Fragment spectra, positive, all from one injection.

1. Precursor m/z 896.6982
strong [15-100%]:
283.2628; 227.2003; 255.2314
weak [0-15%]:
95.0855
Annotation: [M+NH4]+ of C48H94O13; a weak lead is CCCCCCCCCCCCCCCC(=O)OCCOCCOCCOCCOCCOCCOCCOCCOCCOCCOC(=O)CCCCCCCCCCC or something close to it. Likely class: Glycerolipids. Observed at 3027 s.
Possible structures for C48H94O13 [M+NH4]+ (probability): CCCCCCCCCCCCCCCC(=O)OCCOCCOCCOCCOCCOCCOCCOCCOCCOCCOC(=O)CCCCCCCCCCC 0.60; not listed 0.40
Assigned peaks: 283.2628 C18H35O2+; 255.2314 C16H31O2+; 227.2003 C14H27O2+

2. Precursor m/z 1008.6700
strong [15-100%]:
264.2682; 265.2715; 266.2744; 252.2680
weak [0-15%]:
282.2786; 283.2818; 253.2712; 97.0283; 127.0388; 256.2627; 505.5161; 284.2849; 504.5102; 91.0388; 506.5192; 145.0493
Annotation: C52H96NO17+; most likely C52H97NO18 as [M+H-H2O]+. No structure assigned. What was isolated is the M+2 isotope of that ion. Observed at 3030 s.

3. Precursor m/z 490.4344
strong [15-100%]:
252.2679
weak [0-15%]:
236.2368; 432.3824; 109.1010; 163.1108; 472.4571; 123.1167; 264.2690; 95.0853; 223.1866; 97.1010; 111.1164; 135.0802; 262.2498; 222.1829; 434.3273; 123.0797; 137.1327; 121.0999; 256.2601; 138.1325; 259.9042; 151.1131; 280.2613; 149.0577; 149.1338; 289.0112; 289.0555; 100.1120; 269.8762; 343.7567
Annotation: Fragments with one fitting formula: 123.1167 C9H15+, 109.1010 C8H13+, 95.0853 C7H11+. Formula candidates: C30H56N3O2+ (score 0.27, explains 81%). Observed at 3036 s.

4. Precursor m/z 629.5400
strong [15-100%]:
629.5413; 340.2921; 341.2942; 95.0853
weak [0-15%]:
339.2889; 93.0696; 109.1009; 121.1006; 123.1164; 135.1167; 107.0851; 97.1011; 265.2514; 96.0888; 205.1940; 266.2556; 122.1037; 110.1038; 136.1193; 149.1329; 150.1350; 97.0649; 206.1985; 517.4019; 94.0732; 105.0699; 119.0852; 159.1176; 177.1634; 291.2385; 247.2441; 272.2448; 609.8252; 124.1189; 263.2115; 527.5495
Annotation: Fragments with one fitting formula: 159.1176 C12H15+, 149.1329 C11H17+, 135.1167 C10H15+, 123.1164 C9H15+, 121.1006 C9H13+, 119.0852 C9H11+, 109.1009 C8H13+, 107.0851 C8H11+, 105.0699 C8H9+, 97.1011 C7H13+, 95.0853 C7H11+, 93.0696 C7H9+. Observed at 3043 s.

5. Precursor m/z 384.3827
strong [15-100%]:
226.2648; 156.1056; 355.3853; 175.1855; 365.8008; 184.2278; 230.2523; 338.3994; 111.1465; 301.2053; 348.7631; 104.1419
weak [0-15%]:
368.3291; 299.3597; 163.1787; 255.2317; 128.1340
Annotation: Tentatively the lipid FA 24:1 (C24H46O2, [M+NH4]+). Some main peaks are unassigned, so the spectrum may be mixed. Observed at 3054 s.

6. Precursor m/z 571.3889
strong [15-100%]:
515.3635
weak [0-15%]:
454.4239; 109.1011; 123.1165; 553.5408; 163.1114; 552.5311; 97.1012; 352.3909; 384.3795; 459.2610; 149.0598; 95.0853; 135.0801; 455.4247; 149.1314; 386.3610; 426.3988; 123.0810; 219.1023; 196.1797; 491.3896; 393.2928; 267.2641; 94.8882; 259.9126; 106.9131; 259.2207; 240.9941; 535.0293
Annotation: Fragments with one fitting formula: 123.1165 C9H15+, 109.1011 C8H13+, 97.1012 C7H13+, 95.0853 C7H11+. Observed at 3055 s.

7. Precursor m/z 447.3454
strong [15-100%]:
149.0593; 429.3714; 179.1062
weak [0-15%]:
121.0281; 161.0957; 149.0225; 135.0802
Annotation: Best ion formula, uncertain: C28H47O4+. Observed at 3056 s.
Assigned peaks: 179.1062 C11H15O2+; 161.0957 C11H13O+; 149.0593 C9H9O2+; 149.0225 C8H5O3+; 121.0281 C7H5O2+

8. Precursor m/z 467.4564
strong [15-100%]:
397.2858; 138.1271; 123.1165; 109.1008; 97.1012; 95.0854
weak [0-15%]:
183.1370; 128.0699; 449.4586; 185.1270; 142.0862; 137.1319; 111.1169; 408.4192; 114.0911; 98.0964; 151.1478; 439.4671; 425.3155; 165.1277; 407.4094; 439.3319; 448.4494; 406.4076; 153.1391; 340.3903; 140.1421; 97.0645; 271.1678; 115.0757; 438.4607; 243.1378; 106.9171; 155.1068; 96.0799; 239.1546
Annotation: Fragments with one fitting formula: 165.1277 C11H17O+, 155.1068 C9H15O2+, 153.1391 C9H17N2+, 151.1478 C11H19+, 140.1421 C9H18N+, 138.1271 C9H16N+, 137.1319 C10H17+, 123.1165 C9H15+, 115.0757 C6H11O2+, 111.1169 C8H15+, 109.1008 C8H13+, 98.0964 C6H12N+, 97.1012 C7H13+, 96.0799 C6H10N+, 95.0854 C7H11+. Observed at 3058 s.

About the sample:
Species: Homo sapiens
Instrument: LTQ Orbitrap Velos
Treatment: mock infection
Material: primary human airway epithelial cells
Method: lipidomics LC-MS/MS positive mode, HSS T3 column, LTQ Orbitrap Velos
Time: 0 h
Title: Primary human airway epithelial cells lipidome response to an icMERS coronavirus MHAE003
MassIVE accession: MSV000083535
